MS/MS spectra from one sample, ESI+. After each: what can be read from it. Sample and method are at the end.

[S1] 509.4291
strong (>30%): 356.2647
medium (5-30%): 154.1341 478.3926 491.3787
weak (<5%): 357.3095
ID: Candidate ion formulas, none certain: C30H57N2O4+ (48% of fragment height). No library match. Eluted at 10.4 min.

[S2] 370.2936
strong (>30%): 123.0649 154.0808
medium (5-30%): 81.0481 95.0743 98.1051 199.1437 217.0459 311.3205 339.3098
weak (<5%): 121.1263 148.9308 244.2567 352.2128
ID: Best ion formula, uncertain: C21H40NO4+. This scan alone may not settle the call. Eluted at 10.4 min.

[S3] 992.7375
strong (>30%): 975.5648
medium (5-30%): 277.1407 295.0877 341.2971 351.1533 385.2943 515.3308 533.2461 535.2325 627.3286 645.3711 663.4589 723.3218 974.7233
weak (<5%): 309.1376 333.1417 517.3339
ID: Best ion formula, uncertain: C50H106NO17+. This scan alone may not settle the call. Some main peaks are unassigned, so the spectrum may be mixed. Eluted at 10.9 min.

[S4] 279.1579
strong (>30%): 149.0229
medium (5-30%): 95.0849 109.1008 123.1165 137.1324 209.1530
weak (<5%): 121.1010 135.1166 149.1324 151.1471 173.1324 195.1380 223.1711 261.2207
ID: C16H23O4+; most likely C16H22O4 as [M+H]+. No structure assigned. Likely class: Benzene and substituted derivatives. (p = 0.94). Eluted at 10.3 min.
Fragment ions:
- 209.1530: C13H21O2+ (loss of C3H2O2)
- 195.1380: C12H19O2+ (loss of C4H4O2)
- 173.1324: C13H17+
- 149.0229: C8H5O3+
- 137.1324: C10H17+
- 135.1166: C10H15+
- 123.1165: C9H15+
- 109.1008: C8H13+
- 95.0849: C7H11+
Chance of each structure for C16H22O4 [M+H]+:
- 30% Dibutyl phthalate, CCCCOC(=O)c1ccccc1C(=O)OCCCC
- 7% Diisobutyl phthalate, CC(C)COC(=O)c1ccccc1C(=O)OCC(C)C
- 5% MEHP, CCCCC(CC)COC(=O)c1ccccc1C(=O)O
- 58% something else

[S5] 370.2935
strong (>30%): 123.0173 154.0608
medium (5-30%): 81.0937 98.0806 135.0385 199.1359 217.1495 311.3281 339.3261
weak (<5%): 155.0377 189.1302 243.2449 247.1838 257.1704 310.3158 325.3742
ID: Best ion formula, uncertain: C21H40NO4+. This scan alone may not settle the call. Some main peaks are unassigned, so the spectrum may be mixed. Eluted at 11.1 min.

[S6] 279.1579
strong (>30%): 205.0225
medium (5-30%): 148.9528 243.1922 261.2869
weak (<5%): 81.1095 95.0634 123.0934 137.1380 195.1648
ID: The ion is C16H23O4+. This scan alone may not settle the call. Some main peaks are unassigned, so the spectrum may be mixed. Eluted at 10.5 min.

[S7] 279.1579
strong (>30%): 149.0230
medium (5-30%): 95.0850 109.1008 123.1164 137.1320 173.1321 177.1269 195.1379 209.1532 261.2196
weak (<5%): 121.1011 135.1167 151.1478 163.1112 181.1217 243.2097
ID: C16H23O4+; most likely C16H22O4 as [M+H]+. No structure assigned. Likely class: Benzene and substituted derivatives. (p = 0.90). Eluted at 10.4 min.
Fragment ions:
- 209.1532: C13H21O2+ (loss of C3H2O2)
- 195.1379: C12H19O2+ (loss of C4H4O2)
- 177.1269: C12H17O+
- 173.1321: C13H17+
- 149.0230: C8H5O3+
- 137.1320: C10H17+
- 123.1164: C9H15+
- 109.1008: C8H13+
- 95.0850: C7H11+
Chance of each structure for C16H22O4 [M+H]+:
- 30% Dibutyl phthalate, CCCCOC(=O)c1ccccc1C(=O)OCCCC
- 7% Diisobutyl phthalate, CC(C)COC(=O)c1ccccc1C(=O)OCC(C)C
- 5% MEHP, CCCCC(CC)COC(=O)c1ccccc1C(=O)O
- 58% something else

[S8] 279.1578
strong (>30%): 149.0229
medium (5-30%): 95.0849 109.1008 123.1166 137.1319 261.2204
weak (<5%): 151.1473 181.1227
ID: C16H23O4+; most likely C16H22O4 as [M+H]+. No structure assigned. Likely class: Benzene and substituted derivatives. (p = 0.95). Eluted at 10.9 min.
Fragment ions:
- 149.0229: C8H5O3+
- 137.1319: C10H17+
- 123.1166: C9H15+
- 109.1008: C8H13+
- 95.0849: C7H11+
Chance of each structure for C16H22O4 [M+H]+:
- 20% Dibutyl phthalate, CCCCOC(=O)c1ccccc1C(=O)OCCCC
- 11% Diisobutyl phthalate, CC(C)COC(=O)c1ccccc1C(=O)OCC(C)C
- 6% MEHP, CCCCC(CC)COC(=O)c1ccccc1C(=O)O
- 4% Octyl hydrogen phthalate, CCCCCCCCOC(=O)c1ccccc1C(=O)O
- 59% something else

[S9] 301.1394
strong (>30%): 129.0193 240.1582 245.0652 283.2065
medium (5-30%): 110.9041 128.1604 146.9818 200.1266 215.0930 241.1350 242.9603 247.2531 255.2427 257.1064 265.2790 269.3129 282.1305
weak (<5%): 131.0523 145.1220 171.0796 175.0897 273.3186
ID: Best ion formula, uncertain: C16H22NaO4+. This scan alone may not settle the call. Eluted at 10.7 min.

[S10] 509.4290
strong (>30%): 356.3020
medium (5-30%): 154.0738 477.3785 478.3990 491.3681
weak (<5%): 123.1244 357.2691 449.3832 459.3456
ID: Candidate ion formulas, none certain: C30H57N2O4+ (60% of fragment height). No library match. Eluted at 10.8 min.

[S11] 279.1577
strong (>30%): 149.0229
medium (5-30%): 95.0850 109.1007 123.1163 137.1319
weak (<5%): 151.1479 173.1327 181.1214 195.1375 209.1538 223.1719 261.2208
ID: C16H23O4+; most likely C16H22O4 as [M+H]+. No structure assigned. Likely class: Benzene and substituted derivatives. (p = 0.95). Eluted at 10.6 min.
Fragment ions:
- 195.1375: C12H19O2+ (loss of C4H4O2)
- 173.1327: C13H17+
- 149.0229: C8H5O3+
- 137.1319: C10H17+
- 123.1163: C9H15+
- 109.1007: C8H13+
- 95.0850: C7H11+
Chance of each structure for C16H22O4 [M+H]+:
- 30% Dibutyl phthalate, CCCCOC(=O)c1ccccc1C(=O)OCCCC
- 7% Diisobutyl phthalate, CC(C)COC(=O)c1ccccc1C(=O)OCC(C)C
- 5% MEHP, CCCCC(CC)COC(=O)c1ccccc1C(=O)O
- 58% something else

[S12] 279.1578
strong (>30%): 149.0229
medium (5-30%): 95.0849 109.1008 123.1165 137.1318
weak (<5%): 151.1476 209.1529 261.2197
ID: C16H23O4+; most likely C16H22O4 as [M+H]+. No structure assigned. Likely class: Benzene and substituted derivatives. (p = 0.95). Eluted at 10.8 min.
Fragment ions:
- 149.0229: C8H5O3+
- 137.1318: C10H17+
- 123.1165: C9H15+
- 109.1008: C8H13+
- 95.0849: C7H11+
Chance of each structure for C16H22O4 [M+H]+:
- 30% Dibutyl phthalate, CCCCOC(=O)c1ccccc1C(=O)OCCCC
- 7% Diisobutyl phthalate, CC(C)COC(=O)c1ccccc1C(=O)OCC(C)C
- 5% MEHP, CCCCC(CC)COC(=O)c1ccccc1C(=O)O
- 58% something else

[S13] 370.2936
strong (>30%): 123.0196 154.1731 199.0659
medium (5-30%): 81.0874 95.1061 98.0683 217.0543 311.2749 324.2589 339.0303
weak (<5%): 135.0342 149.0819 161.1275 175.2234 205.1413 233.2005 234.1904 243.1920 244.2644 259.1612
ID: Best ion formula, uncertain: C21H40NO4+. This scan alone may not settle the call. Eluted at 10.9 min.

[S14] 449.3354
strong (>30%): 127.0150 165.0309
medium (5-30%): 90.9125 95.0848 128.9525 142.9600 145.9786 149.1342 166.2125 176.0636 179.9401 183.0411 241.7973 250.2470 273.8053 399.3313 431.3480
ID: Best ion formula, uncertain: C26H45N2O4+. This scan alone may not settle the call. Eluted at 11.2 min.

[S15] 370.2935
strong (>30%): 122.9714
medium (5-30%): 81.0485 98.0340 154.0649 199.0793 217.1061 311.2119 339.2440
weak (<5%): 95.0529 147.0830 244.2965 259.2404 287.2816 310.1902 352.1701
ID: Best ion formula, uncertain: C21H40NO4+. This scan alone may not settle the call. Eluted at 10.8 min.

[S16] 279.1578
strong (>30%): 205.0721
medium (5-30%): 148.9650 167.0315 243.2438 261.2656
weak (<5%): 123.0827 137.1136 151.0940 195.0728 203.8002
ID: The ion is C16H23O4+. This scan alone may not settle the call. Some main peaks are unassigned, so the spectrum may be mixed. Eluted at 11.1 min.

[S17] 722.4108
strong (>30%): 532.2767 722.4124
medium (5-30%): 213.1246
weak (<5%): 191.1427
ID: [M+Na]+ of C42H57N3O6; best candidate, uncertain: Antioxidant TH-1790, Cc1cc(C(C)(C)C)c(O)c(C)c1Cn1c(=O)n(Cc2c(C)cc(C(C)(C)C)c(O)c2C)c(=O)n(Cc2c(C)cc(C(C)(C)C)c(O)c2C)c1=O. Likely class: Benzene and substituted derivatives. (p = 0.57). Eluted at 10.5 min.
Fragment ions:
- 722.4124: C42H57N3NaO6+ precursor
- 213.1246: C13H18NaO+
- 191.1427: C13H19O+
Chance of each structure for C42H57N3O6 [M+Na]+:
- 57% Antioxidant TH-1790, Cc1cc(C(C)(C)C)c(O)c(C)c1Cn1c(=O)n(Cc2c(C)cc(C(C)(C)C)c(O)c2C)c(=O)n(Cc2c(C)cc(C(C)(C)C)c(O)c2C)c1=O
- 4% CCc1cc(Cn2c(=O)n(Cc3cc(CC)c(O)c(C(C)(C)C)c3)c(=O)n(Cc3cc(CC)c(O)c(C(C)(C)C)c3)c2=O)cc(C(C)(C)C)c1O
- 4% CC(C)c1cc(Cn2c(=O)n(Cc3cc(C(C)C)c(O)c(C(C)C)c3)c(=O)n(Cc3cc(C(C)C)c(O)c(C(C)C)c3)c2=O)cc(C(C)C)c1O
- 35% something else

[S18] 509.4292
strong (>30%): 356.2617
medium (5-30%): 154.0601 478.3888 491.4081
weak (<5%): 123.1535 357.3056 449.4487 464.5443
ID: Losses from the precursor: CH5N to 478.3888. Low-mass fragments fit 154.0601 C6H8N3O2+. No confident formula. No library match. Eluted at 11.1 min.

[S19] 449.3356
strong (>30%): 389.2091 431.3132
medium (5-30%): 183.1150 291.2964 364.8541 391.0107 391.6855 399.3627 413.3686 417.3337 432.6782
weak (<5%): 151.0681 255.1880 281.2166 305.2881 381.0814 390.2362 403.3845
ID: Best ion formula, uncertain: C26H45N2O4+. This scan alone may not settle the call. Some main peaks are unassigned, so the spectrum may be mixed. Eluted at 11.0 min.

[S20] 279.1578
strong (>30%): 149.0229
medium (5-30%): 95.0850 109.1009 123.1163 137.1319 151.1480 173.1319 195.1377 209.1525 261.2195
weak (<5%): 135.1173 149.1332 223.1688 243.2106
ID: C16H23O4+; most likely C16H22O4 as [M+H]+. No structure assigned. Likely class: Benzene and substituted derivatives. (p = 0.93). Eluted at 11.1 min.
Fragment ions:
- 223.1688: C14H23O2+ (loss of C2O2)
- 209.1525: C13H21O2+ (loss of C3H2O2)
- 195.1377: C12H19O2+ (loss of C4H4O2)
- 173.1319: C13H17+
- 151.1480: C11H19+
- 149.0229: C8H5O3+
- 137.1319: C10H17+
- 135.1173: C10H15+
- 123.1163: C9H15+
- 109.1009: C8H13+
- 95.0850: C7H11+
Chance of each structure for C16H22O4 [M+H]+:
- 30% Dibutyl phthalate, CCCCOC(=O)c1ccccc1C(=O)OCCCC
- 7% Diisobutyl phthalate, CC(C)COC(=O)c1ccccc1C(=O)OCC(C)C
- 5% MEHP, CCCCC(CC)COC(=O)c1ccccc1C(=O)O
- 58% something else

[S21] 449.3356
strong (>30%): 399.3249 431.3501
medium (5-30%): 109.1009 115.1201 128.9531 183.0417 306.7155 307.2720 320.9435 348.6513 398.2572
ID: Best ion formula, uncertain: C26H45N2O4+. This scan alone may not settle the call. Eluted at 11.0 min.

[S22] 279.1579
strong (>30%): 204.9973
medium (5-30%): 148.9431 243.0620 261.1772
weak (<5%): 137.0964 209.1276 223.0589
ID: The ion is C16H23O4+. This scan alone may not settle the call. Some main peaks are unassigned, so the spectrum may be mixed. Eluted at 10.3 min.

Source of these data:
Species: Homo sapiens
Instrument: LTQ Velos ETD
Clinical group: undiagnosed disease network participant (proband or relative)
Material: blood plasma
Method: LC-MS/MS lipidomics, positive mode
Title: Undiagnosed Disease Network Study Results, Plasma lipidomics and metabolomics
